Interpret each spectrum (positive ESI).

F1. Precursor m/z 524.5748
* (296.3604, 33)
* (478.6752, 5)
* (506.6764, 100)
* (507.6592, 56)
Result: Tentative composition C35H74NO+. This scan alone may not settle the call. RT = 4118 s

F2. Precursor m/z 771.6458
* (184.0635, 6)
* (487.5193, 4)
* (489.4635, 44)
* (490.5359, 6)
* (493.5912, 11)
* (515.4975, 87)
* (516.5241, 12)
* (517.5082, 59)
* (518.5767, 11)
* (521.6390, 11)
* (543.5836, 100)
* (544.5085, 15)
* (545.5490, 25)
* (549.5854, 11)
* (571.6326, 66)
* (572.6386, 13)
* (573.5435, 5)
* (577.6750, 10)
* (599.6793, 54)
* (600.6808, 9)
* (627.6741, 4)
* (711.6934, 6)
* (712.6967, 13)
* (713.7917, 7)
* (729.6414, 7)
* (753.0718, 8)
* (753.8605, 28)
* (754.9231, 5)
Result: Composition C47H88NaO6+; not identified further. This scan alone may not settle the call. RT = 4124 s

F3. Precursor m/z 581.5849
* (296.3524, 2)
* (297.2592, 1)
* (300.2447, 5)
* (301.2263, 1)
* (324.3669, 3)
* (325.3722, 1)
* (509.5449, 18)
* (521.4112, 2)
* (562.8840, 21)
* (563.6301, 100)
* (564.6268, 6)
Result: Reads as inorganic or metal-containing ion. Confidence 0.65. RT = 4129 s

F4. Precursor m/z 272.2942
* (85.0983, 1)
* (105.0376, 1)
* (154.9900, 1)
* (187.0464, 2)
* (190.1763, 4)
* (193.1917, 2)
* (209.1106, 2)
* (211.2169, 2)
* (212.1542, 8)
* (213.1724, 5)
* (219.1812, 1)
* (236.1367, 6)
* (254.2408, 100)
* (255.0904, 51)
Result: Tentative composition C17H38NO+. This scan alone may not settle the call. Some main peaks are unassigned, so the spectrum may be mixed. RT = 4121 s

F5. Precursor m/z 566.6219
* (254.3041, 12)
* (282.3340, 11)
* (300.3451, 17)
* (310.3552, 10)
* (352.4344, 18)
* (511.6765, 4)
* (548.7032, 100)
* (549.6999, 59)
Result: Tentative composition C38H80NO+. This scan alone may not settle the call. RT = 4134 s

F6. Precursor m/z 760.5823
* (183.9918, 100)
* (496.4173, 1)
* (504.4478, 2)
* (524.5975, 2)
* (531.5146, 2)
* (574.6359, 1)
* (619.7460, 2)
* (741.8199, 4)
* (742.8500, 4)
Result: Tentative composition C42H83NO8P+. Confidence 0.83. RT = 4126 s.
Fragment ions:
183.9918 C7H5O4P+•

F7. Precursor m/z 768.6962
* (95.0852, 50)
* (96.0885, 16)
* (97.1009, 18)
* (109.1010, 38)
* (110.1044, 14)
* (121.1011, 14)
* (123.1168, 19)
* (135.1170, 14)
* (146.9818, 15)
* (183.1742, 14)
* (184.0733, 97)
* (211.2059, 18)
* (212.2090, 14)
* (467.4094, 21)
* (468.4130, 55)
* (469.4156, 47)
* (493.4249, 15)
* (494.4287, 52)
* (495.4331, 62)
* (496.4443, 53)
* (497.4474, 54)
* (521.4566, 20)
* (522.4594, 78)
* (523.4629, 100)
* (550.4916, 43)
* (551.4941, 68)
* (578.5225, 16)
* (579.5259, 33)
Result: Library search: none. Formula: undetermined. Small ions: 135.1170 C10H15+, 123.1168 C9H15+, 121.1011 C9H13+, 109.1010 C8H13+, 97.1009 C7H13+, 95.0852 C7H11+. RT = 4115 s

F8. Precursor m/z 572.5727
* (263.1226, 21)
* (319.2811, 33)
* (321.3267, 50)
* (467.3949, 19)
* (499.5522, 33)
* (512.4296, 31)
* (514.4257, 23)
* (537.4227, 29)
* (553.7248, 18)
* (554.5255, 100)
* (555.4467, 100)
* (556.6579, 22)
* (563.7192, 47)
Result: Composition C37H75NNaO+; not identified further. Another ion of the same compound would help confirm this. RT = 4132 s

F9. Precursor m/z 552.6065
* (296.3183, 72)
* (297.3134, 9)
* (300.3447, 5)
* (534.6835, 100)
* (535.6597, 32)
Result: Tentative composition C37H78NO+. RT = 4092 s

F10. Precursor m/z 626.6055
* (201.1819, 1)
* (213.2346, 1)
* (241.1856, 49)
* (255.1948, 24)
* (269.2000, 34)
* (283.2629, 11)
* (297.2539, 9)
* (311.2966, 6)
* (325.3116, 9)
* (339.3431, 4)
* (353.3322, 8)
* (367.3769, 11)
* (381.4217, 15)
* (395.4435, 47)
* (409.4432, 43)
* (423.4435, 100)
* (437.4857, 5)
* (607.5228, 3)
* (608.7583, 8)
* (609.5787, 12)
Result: Tentative composition C39H80NO4+. This scan alone may not settle the call. RT = 4108 s

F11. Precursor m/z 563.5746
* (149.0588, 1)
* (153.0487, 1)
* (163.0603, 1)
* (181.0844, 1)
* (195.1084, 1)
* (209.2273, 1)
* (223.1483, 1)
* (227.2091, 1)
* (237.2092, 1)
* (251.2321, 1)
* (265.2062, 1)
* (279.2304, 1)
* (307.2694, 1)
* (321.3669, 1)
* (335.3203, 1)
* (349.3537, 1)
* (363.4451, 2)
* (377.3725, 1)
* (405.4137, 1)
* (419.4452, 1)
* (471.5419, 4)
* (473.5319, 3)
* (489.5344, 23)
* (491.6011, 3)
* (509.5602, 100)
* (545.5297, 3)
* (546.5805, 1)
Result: Tentative composition C38H75O2+. This scan alone may not settle the call. Some main peaks are unassigned, so the spectrum may be mixed. RT = 4127 s

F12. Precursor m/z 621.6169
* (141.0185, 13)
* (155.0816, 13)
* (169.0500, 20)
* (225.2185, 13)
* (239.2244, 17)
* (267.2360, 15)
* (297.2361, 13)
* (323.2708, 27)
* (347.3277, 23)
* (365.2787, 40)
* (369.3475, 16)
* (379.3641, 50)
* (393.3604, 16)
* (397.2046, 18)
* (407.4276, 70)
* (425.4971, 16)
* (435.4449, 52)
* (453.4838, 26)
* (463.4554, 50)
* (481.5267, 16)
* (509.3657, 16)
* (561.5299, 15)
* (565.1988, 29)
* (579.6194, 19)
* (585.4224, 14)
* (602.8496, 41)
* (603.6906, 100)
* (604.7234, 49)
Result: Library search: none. Formula: undetermined. Small ions: 155.0816 C7H11N2O2+, 141.0185 C6H5O4+. RT = 4095 s

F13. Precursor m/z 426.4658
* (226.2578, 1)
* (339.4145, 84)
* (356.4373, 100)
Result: Composition C28H60NO+; not identified further. This scan alone may not settle the call. RT = 4092 s

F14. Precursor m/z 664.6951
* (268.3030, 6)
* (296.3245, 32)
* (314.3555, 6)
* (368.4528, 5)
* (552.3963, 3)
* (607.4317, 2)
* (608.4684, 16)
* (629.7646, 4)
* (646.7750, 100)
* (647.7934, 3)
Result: Composition C44H90NO2+; not identified further. This scan alone may not settle the call. Some main peaks are unassigned, so the spectrum may be mixed. RT = 4093 s

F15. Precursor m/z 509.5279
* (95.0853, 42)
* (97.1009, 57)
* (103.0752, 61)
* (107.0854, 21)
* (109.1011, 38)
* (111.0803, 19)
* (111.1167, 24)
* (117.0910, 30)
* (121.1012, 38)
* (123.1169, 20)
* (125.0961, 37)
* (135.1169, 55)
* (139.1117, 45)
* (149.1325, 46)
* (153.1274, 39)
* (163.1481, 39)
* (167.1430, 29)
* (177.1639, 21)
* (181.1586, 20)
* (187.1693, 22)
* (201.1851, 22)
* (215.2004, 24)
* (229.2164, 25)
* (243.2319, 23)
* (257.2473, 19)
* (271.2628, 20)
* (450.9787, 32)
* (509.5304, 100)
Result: [M+H]+ of C34H68O2; a weak lead is Methyl Tritriacontanoate, CCCCCCCCCCCCCCCCCCCCCCCCCCCCCCCCC(=O)OC or something close to it. Class: Fatty Acyls. Confidence 0.51. RT = 4127 s.
Candidates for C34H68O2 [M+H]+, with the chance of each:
Methyl Tritriacontanoate, CCCCCCCCCCCCCCCCCCCCCCCCCCCCCCCCC(=O)OC, p=0.14
decyl tetracosanoate, CCCCCCCCCCCCCCCCCCCCCCCC(=O)OCCCCCCCCCC, p=0.08
octyl hexacosanoate, CCCCCCCCCCCCCCCCCCCCCCCCCC(=O)OCCCCCCCC, p=0.06
not listed, p=0.72
Fragment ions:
95.0853 C7H11+
97.1009 C7H13+
103.0752 C5H11O2+
107.0854 C8H11+
109.1011 C8H13+
111.0803 C7H11O+
111.1167 C8H15+
117.0910 C6H13O2+
121.1012 C9H13+
123.1169 C9H15+
125.0961 C8H13O+
135.1169 C10H15+
139.1117 C9H15O+
149.1325 C11H17+
153.1274 C10H17O+
163.1481 C12H19+
167.1430 C11H19O+
177.1639 C13H21+
181.1586 C12H21O+
187.1693 C11H23O2+
201.1851 C12H25O2+
215.2004 C13H27O2+
229.2164 C14H29O2+
243.2319 C15H31O2+
257.2473 C16H33O2+
271.2628 C17H35O2+
509.5304 C34H69O2+ precursor

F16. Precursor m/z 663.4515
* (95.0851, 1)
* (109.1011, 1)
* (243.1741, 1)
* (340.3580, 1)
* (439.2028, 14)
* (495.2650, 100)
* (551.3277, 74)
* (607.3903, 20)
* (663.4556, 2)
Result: [M+H]+ of C42H63O4P; probably Tris(2,4-di-tert-butylphenyl)phosphate, CC(C)(C)c1ccc(OP(=O)(Oc2ccc(C(C)(C)C)cc2C(C)(C)C)Oc2ccc(C(C)(C)C)cc2C(C)(C)C)c(C(C)(C)C)c1 or a near isomer. Confidence 0.75. RT = 4108 s.
Candidates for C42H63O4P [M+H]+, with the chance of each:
Tris(2,4-di-tert-butylphenyl)phosphate, CC(C)(C)c1ccc(OP(=O)(Oc2ccc(C(C)(C)C)cc2C(C)(C)C)Oc2ccc(C(C)(C)C)cc2C(C)(C)C)c(C(C)(C)C)c1, p=0.40
tris(3,5-ditert-butylphenyl) phosphate, CC(C)(C)c1cc(OP(=O)(Oc2cc(C(C)(C)C)cc(C(C)(C)C)c2)Oc2cc(C(C)(C)C)cc(C(C)(C)C)c2)cc(C(C)(C)C)c1, p=0.04
not listed, p=0.56
Fragment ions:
439.2028 C26H32O4P+
495.2650 C30H40O4P+
551.3277 C34H48O4P+
607.3903 C38H56O4P+ loss of C4H8
663.4556 C42H64O4P+ precursor

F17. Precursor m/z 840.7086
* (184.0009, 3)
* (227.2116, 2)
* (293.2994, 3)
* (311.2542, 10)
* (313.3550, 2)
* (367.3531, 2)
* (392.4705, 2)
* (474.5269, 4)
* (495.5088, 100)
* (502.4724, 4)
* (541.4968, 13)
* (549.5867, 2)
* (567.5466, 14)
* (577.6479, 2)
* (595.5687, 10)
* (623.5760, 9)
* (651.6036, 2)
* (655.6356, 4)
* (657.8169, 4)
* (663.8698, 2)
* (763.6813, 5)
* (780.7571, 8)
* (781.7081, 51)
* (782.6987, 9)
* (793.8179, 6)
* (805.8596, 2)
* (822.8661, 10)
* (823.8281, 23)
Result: Tentative composition C53H94NO6+. This scan alone may not settle the call. RT = 4104 s

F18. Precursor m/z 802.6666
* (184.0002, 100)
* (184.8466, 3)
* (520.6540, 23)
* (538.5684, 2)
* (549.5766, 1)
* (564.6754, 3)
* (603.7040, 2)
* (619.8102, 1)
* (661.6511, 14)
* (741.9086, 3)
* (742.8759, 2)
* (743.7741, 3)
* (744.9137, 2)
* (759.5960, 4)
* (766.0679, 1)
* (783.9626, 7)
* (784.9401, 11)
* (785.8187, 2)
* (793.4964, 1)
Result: A weak lead: PE O-41:1, C46H92NO7P, [M+H]+. Confidence 0.51. RT = 4102 s.
Fragment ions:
184.0002 C3H7NO6P+
661.6511 C44H85O3+

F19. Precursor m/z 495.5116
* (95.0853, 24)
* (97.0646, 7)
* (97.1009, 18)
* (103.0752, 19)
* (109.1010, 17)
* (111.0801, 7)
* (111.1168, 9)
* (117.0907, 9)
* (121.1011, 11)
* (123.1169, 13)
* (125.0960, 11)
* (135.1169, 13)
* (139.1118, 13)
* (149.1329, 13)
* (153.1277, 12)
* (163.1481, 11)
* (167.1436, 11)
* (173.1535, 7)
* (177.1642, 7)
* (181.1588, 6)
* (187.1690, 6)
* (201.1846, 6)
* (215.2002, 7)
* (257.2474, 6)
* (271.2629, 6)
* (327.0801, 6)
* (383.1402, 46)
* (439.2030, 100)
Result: Tentative composition C33H67O2+. Confidence 0.59. RT = 4095 s.
Fragment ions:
95.0853 C7H11+
97.0646 C6H9O+
97.1009 C7H13+
103.0752 C5H11O2+
109.1010 C8H13+
111.0801 C7H11O+
111.1168 C8H15+
117.0907 C6H13O2+
121.1011 C9H13+
123.1169 C9H15+
125.0960 C8H13O+
135.1169 C10H15+
139.1118 C9H15O+
149.1329 C11H17+
153.1277 C10H17O+
163.1481 C12H19+
167.1436 C11H19O+
173.1535 C10H21O2+
177.1642 C13H21+
181.1588 C12H21O+
187.1690 C11H23O2+
201.1846 C12H25O2+
215.2002 C13H27O2+
257.2474 C16H33O2+
271.2629 C17H35O2+

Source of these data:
Source: Homo sapiens
MS platform: LTQ Orbitrap Velos
Method: lipidomics, positive mode
Material: Calu-3 2B4 cells
Time: 18 hours
Treatment: MERS-CoV delta16 mutant infection
Title: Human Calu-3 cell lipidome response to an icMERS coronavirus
